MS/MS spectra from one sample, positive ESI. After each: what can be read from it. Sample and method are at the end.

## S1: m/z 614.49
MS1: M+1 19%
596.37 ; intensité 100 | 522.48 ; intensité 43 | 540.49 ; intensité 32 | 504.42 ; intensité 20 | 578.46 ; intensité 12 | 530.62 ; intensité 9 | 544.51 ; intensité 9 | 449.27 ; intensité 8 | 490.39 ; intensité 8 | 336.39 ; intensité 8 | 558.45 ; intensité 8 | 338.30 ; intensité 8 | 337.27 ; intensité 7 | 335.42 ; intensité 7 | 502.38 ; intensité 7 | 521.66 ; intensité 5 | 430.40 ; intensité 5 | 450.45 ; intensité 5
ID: Best ion formula, uncertain: C31H68NO10+. This spectrum alone may not be enough to confirm it. tR 54.5 min. CE 35.

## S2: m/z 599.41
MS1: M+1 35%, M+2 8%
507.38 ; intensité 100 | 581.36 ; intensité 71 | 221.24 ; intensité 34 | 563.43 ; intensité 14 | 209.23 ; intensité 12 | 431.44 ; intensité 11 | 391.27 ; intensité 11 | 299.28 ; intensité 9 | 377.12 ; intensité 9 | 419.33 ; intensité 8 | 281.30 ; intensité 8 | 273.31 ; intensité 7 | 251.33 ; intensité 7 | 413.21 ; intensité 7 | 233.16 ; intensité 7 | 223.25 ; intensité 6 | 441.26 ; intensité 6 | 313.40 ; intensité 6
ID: Best ion formula, uncertain: C40H55O4+. This spectrum alone may not be enough to confirm it. tR 54.2 min. CE 35.

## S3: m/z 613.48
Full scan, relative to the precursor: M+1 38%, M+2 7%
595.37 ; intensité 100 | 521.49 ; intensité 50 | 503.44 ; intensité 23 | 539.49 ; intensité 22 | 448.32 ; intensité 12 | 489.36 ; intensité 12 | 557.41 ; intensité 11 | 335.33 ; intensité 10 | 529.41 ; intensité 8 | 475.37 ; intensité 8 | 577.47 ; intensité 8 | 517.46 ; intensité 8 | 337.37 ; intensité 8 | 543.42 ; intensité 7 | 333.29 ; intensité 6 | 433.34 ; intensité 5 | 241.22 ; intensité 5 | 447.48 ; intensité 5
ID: Best ion formula, uncertain: C39H65O5+. This spectrum alone may not be enough to confirm it. tR 54.4 min. CE 35.

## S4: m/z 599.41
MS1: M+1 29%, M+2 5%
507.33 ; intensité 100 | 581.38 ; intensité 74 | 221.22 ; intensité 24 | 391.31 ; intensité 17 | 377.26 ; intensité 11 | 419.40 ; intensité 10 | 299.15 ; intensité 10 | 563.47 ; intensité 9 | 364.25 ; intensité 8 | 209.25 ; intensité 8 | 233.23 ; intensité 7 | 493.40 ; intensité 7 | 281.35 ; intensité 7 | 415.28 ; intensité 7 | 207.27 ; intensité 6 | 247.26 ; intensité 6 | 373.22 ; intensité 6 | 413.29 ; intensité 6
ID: Best ion formula, uncertain: C40H55O4+. This spectrum alone may not be enough to confirm it. tR 54.3 min. CE 35.

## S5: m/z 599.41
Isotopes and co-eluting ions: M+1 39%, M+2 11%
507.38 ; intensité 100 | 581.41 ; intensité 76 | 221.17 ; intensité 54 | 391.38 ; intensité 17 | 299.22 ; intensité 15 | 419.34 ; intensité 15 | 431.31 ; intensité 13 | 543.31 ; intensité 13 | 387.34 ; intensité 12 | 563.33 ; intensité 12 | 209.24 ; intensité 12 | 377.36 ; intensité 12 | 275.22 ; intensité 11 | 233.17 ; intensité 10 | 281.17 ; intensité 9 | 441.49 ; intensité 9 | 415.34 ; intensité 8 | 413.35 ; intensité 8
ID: Best ion formula, uncertain: C40H55O4+. This spectrum alone may not be enough to confirm it. tR 54.2 min. CE 35.

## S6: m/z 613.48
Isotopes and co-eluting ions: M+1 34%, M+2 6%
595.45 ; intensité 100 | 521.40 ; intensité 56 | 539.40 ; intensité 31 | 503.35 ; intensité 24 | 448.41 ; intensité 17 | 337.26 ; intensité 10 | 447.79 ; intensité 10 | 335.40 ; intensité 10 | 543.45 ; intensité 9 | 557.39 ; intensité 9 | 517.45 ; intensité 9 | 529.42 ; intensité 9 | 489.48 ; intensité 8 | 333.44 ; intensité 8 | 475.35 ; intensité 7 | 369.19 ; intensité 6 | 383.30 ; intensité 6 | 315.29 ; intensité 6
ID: Best ion formula, uncertain: C39H65O5+. This spectrum alone may not be enough to confirm it. tR 54.5 min. CE 35.

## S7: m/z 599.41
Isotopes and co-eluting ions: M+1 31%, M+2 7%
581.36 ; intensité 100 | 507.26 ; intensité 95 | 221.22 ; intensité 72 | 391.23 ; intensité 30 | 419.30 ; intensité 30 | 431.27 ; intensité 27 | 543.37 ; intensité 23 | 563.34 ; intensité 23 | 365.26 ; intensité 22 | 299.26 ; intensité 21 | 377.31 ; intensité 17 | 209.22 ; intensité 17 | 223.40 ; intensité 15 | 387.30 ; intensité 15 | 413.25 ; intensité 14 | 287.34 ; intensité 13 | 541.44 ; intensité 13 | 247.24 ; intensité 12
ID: Best ion formula, uncertain: C40H55O4+. This spectrum alone may not be enough to confirm it. tR 54.0 min. CE 35.

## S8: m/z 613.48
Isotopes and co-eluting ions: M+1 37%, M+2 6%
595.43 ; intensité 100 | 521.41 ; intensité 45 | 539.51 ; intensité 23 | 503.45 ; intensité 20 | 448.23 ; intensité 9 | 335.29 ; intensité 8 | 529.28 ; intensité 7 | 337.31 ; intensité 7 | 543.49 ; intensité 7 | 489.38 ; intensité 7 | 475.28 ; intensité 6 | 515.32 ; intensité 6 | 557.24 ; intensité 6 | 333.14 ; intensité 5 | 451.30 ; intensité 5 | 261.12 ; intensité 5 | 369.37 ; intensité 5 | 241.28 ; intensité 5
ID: Best ion formula, uncertain: C39H65O5+. This spectrum alone may not be enough to confirm it. tR 54.2 min. CE 35.

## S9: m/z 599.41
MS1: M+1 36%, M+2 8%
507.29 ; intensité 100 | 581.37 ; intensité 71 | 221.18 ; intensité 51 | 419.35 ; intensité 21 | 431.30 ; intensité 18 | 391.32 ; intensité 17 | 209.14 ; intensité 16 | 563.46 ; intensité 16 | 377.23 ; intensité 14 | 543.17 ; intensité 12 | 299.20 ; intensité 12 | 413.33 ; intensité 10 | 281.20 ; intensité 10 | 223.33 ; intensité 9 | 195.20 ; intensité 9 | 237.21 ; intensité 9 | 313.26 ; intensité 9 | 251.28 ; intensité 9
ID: Best ion formula, uncertain: C40H55O4+. This spectrum alone may not be enough to confirm it. tR 54.1 min. CE 35.

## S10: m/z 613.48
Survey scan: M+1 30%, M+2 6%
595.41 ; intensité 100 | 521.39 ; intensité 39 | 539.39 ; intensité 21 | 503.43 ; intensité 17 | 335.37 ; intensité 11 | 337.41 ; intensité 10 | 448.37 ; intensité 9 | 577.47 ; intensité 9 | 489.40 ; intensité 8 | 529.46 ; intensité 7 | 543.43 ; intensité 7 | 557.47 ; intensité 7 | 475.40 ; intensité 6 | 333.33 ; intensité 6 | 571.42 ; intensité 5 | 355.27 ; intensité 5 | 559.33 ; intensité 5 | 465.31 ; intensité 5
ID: Best ion formula, uncertain: C39H65O5+. This spectrum alone may not be enough to confirm it. tR 54.5 min. CE 35.

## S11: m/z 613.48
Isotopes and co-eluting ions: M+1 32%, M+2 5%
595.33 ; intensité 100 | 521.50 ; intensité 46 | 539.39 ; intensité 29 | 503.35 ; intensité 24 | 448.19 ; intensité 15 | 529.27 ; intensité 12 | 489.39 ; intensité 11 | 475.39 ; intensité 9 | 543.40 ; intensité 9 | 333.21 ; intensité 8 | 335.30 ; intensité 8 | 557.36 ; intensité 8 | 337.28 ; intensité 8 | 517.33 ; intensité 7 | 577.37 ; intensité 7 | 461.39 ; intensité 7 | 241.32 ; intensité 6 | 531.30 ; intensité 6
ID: Best ion formula, uncertain: C39H65O5+. This spectrum alone may not be enough to confirm it. tR 54.1 min. CE 35.

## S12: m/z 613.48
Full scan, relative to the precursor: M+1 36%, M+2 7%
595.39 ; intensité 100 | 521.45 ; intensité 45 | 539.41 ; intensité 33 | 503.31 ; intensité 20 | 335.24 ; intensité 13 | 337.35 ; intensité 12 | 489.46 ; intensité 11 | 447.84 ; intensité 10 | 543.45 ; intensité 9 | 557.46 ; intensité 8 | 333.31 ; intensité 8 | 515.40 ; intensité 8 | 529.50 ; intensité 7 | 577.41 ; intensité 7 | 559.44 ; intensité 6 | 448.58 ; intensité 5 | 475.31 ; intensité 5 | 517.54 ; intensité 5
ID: Best ion formula, uncertain: C39H65O5+. This spectrum alone may not be enough to confirm it. tR 54.1 min. CE 35.

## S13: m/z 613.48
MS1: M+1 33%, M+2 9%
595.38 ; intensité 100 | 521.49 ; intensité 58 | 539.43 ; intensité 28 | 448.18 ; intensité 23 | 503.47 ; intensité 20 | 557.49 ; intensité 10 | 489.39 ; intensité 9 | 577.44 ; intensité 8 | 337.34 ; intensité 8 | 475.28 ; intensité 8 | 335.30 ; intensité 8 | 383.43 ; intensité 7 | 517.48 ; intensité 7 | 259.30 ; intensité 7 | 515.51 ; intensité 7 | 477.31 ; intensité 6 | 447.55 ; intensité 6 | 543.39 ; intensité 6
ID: Best ion formula, uncertain: C39H65O5+. This spectrum alone may not be enough to confirm it. tR 54.5 min. CE 35.

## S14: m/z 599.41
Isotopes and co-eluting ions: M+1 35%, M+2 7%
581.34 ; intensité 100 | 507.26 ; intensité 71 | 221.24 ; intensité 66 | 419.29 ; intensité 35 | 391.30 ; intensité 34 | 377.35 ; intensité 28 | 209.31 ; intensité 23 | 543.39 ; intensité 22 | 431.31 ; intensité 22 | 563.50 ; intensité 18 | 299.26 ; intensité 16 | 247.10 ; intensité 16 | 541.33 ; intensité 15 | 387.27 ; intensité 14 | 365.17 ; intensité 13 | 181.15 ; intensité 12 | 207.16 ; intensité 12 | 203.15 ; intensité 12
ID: Best ion formula, uncertain: C40H55O4+. This spectrum alone may not be enough to confirm it. tR 54.0 min. CE 35.

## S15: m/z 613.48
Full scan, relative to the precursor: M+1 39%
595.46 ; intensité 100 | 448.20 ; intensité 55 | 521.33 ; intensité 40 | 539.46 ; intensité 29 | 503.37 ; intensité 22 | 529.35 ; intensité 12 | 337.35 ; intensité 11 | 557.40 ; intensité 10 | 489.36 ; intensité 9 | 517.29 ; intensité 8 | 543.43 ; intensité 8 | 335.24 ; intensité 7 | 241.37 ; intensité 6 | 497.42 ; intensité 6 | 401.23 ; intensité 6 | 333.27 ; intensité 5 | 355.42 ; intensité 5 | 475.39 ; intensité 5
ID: Best ion formula, uncertain: C39H65O5+. This spectrum alone may not be enough to confirm it. tR 54.6 min. CE 35.

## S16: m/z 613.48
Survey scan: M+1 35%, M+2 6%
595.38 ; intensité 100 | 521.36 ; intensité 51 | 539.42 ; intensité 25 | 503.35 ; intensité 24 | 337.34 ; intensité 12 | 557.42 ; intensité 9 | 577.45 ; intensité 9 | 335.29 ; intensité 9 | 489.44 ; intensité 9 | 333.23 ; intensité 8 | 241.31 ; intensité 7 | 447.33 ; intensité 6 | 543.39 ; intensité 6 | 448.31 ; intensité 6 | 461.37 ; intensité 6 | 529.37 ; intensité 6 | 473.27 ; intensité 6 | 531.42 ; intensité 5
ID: Best ion formula, uncertain: C39H65O5+. This spectrum alone may not be enough to confirm it. tR 54.3 min. CE 35.

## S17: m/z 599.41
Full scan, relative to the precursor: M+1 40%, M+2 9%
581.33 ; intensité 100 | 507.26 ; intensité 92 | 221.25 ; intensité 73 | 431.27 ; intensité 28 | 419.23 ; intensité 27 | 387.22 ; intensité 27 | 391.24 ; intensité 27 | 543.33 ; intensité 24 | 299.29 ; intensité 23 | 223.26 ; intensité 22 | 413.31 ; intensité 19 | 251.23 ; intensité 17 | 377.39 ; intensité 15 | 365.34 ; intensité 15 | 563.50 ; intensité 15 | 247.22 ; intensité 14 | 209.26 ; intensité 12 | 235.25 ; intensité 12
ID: Best ion formula, uncertain: C40H55O4+. This spectrum alone may not be enough to confirm it. tR 54.1 min. CE 35.

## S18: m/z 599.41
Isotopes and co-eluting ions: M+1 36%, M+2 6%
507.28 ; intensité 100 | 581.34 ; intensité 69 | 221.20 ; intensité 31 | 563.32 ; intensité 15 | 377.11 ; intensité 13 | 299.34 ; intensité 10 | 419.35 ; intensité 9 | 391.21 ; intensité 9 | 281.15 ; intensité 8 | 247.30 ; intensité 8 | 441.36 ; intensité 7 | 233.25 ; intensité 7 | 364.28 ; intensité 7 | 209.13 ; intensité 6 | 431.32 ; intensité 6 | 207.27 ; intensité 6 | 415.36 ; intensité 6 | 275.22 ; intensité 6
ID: Best ion formula, uncertain: C40H55O4+. This spectrum alone may not be enough to confirm it. tR 54.2 min. CE 35.

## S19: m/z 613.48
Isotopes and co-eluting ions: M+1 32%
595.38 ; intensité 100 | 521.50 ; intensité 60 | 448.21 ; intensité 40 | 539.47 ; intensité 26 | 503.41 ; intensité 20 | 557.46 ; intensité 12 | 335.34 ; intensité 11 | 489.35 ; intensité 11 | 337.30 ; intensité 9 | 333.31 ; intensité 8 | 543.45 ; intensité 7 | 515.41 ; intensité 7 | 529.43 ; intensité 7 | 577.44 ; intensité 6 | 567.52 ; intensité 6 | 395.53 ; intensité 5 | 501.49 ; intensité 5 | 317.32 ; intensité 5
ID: Best ion formula, uncertain: C39H65O5+. This spectrum alone may not be enough to confirm it. tR 54.6 min. CE 35.

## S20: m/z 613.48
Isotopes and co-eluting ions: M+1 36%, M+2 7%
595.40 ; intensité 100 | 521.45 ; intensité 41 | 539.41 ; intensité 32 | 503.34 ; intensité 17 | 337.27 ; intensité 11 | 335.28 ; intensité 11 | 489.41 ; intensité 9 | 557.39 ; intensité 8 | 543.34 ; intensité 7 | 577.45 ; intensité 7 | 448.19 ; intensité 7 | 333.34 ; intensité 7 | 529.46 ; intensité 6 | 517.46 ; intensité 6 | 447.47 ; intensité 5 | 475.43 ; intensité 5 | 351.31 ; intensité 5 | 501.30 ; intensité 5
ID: Best ion formula, uncertain: C39H65O5+. This spectrum alone may not be enough to confirm it. tR 54.3 min. CE 35.

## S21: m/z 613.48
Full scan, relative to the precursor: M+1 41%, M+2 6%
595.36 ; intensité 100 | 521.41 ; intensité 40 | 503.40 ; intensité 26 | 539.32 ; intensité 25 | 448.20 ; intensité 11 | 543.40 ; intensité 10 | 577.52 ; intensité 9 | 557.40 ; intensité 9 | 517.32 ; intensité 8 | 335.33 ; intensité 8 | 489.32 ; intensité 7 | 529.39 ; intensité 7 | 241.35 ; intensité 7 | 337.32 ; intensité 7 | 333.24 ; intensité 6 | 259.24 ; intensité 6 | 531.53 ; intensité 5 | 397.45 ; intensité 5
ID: Best ion formula, uncertain: C39H65O5+. This spectrum alone may not be enough to confirm it. tR 54.4 min. CE 35.

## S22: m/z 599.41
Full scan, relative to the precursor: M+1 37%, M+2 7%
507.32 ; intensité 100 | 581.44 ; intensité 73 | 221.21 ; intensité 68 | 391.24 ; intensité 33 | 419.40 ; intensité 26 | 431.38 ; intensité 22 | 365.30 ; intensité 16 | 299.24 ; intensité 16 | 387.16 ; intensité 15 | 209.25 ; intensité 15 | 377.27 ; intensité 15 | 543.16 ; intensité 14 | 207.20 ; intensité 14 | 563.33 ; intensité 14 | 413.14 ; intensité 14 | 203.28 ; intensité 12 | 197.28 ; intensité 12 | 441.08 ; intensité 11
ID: Best ion formula, uncertain: C40H55O4+. This spectrum alone may not be enough to confirm it. tR 54.1 min. CE 35.

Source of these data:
Source given for the study: Spinacia oleracea
Acquired on: LTQ-FT (Thermo Fisher Scientific)
Run details: cultivar: Kanaji; tissue: leaf; organism: Spinacia oleracea
Title: Comparison of leaf metabolites among spinach varieties
